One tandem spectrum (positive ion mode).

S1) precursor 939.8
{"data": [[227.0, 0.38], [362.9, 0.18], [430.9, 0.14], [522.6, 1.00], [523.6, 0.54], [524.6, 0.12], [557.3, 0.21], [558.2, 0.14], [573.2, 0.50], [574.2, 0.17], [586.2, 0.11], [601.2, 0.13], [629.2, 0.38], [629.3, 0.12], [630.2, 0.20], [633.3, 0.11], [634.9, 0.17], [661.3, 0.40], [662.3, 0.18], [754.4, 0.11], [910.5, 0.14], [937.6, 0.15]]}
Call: Ion formula probably C60H108NO6+. The selected precursor is its M+1 isotope peak. Retention 11.2 min.

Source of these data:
Organism or sample type: Cyanobacteria
Mass spectrometer: maXis
Preparation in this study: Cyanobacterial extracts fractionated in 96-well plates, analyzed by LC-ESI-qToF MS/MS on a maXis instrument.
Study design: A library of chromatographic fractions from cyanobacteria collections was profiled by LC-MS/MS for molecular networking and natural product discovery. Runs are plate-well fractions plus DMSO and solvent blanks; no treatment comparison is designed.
Method: LC-ESI-qToF MS/MS, maXis
Title: Cyanobacteria
